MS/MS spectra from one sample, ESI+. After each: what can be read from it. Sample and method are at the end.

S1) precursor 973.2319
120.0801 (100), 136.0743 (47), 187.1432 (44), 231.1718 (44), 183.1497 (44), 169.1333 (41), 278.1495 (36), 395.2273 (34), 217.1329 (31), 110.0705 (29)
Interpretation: Fragments with one fitting formula: 169.1333 C9H17N2O+, 120.0801 C8H10N+, 110.0705 C5H8N3+. Possible markers: 120.0801 (phenylalanine immonium), 110.0705 (histidine immonium). Formula: undetermined. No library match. Eluted at 5.4 min.

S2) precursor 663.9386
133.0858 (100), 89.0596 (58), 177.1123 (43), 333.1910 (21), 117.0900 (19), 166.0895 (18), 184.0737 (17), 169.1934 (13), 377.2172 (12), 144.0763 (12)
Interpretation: Fragments with one fitting formula: 169.1934 C12H25+, 133.0858 C6H13O3+, 89.0596 C4H9O2+. Possible markers: 133.0858 (polyethylene glycol unit), 89.0596 (polyethylene glycol unit). Formula: undetermined. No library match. Eluted at 7.6 min.

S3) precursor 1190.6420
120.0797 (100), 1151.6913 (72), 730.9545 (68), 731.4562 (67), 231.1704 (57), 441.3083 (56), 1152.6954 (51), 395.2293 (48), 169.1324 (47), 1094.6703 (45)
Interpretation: Fragments with one fitting formula: 120.0797 C8H10N+. Possible markers: 120.0797 (phenylalanine immonium). Formula: undetermined. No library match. Eluted at 5.1 min.

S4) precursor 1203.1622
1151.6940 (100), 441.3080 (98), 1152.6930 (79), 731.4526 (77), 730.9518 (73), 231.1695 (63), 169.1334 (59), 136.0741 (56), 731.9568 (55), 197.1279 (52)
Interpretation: Fragments with one fitting formula: 169.1334 C9H17N2O+. Formula: undetermined. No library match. Eluted at 5.1 min.

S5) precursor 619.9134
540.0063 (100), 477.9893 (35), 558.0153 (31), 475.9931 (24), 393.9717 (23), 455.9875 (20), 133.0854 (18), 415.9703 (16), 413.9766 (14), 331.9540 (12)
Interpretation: Fragments with one fitting formula: 133.0854 C6H13O3+. Possible markers: 133.0854 (polyethylene glycol unit). Formula: undetermined. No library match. Eluted at 7.6 min.

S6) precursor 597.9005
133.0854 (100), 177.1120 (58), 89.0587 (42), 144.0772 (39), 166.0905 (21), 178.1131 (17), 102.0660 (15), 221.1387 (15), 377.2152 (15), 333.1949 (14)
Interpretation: Fragments with one fitting formula: 133.0854 C6H13O3+, 89.0587 C4H9O2+. Possible markers: 133.0854 (polyethylene glycol unit), 89.0587 (polyethylene glycol unit). Formula: undetermined. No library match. Eluted at 7.6 min.

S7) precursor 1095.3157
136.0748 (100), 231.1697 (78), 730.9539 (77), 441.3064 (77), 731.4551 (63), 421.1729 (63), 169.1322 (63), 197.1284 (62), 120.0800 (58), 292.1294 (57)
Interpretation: Fragments with one fitting formula: 120.0800 C8H10N+. Possible markers: 120.0800 (phenylalanine immonium). Formula: undetermined. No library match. Eluted at 5.1 min.

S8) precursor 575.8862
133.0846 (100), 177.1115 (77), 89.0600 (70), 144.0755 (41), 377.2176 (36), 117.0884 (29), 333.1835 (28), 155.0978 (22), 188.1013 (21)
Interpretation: Fragments with one fitting formula: 144.0755 C5H10N3O2+, 89.0600 C4H9O2+. Possible markers: 89.0600 (polyethylene glycol unit). Formula: undetermined. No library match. Eluted at 7.7 min.

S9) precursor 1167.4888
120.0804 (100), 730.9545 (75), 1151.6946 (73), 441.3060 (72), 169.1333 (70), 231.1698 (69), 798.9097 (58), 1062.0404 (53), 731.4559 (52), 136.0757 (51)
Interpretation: Fragments with one fitting formula: 169.1333 C9H17N2O+, 136.0757 C8H10NO+, 120.0804 C8H10N+. Possible markers: 136.0757 (tyrosine immonium), 120.0804 (phenylalanine immonium). Formula: undetermined. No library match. Eluted at 5.2 min.

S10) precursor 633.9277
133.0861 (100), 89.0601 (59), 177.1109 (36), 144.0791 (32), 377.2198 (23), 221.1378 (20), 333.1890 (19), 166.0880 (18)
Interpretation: Fragments with one fitting formula: 144.0791 C10H10N+, 133.0861 C6H13O3+, 89.0601 C4H9O2+. Possible markers: 133.0861 (polyethylene glycol unit), 89.0601 (polyethylene glycol unit). Formula: undetermined. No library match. Eluted at 8.2 min.

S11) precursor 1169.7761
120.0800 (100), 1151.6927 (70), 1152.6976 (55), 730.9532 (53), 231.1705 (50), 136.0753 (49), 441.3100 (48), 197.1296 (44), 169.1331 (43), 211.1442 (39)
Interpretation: Fragments with one fitting formula: 169.1331 C9H17N2O+, 136.0753 C8H10NO+, 120.0800 C8H10N+. Possible markers: 136.0753 (tyrosine immonium), 120.0800 (phenylalanine immonium). Formula: undetermined. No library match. Eluted at 5.1 min.

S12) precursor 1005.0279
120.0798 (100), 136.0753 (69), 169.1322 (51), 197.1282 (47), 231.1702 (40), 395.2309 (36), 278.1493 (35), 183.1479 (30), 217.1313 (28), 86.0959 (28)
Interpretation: Fragments with one fitting formula: 136.0753 C8H10NO+, 120.0798 C8H10N+, 86.0959 C5H12N+. Possible markers: 136.0753 (tyrosine immonium), 120.0798 (phenylalanine immonium), 86.0959 (leucine or isoleucine immonium). Formula: undetermined. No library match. Eluted at 5.4 min.

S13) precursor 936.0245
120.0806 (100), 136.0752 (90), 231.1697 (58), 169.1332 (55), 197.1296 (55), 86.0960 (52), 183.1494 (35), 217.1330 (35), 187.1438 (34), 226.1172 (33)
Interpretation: Fragments with one fitting formula: 169.1332 C9H17N2O+, 136.0752 C8H10NO+, 120.0806 C8H10N+, 86.0960 C5H12N+. Possible markers: 136.0752 (tyrosine immonium), 120.0806 (phenylalanine immonium), 86.0960 (leucine or isoleucine immonium). Formula: undetermined. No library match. Eluted at 5.3 min.

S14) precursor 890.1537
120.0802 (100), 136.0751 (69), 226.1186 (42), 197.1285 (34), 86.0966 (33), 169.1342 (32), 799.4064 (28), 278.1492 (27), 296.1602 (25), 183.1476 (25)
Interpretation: Fragments with one fitting formula: 136.0751 C8H10NO+, 120.0802 C8H10N+, 86.0966 C5H12N+. Possible markers: 136.0751 (tyrosine immonium), 120.0802 (phenylalanine immonium), 86.0966 (leucine or isoleucine immonium). Formula: undetermined. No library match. Eluted at 5.2 min.

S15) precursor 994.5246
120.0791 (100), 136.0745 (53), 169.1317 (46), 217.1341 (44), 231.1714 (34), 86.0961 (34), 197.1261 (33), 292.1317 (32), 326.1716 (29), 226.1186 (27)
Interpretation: Fragments with one fitting formula: 86.0961 C5H12N+. Possible markers: 86.0961 (leucine or isoleucine immonium). Formula: undetermined. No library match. Eluted at 5.4 min.

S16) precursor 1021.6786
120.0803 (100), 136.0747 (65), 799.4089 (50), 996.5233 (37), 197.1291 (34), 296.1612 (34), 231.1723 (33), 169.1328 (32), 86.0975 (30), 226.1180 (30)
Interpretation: Fragments with one fitting formula: 120.0803 C8H10N+. Possible markers: 120.0803 (phenylalanine immonium). Formula: undetermined. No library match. Eluted at 5.2 min.

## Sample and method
Source given for the study: food metagenome
MS platform: maXis
Study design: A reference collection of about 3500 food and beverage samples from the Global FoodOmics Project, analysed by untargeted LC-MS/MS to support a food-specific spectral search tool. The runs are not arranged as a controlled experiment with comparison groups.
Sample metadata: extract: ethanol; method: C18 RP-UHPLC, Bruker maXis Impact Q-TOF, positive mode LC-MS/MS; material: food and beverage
Project: Global Foodomics dataset 3500
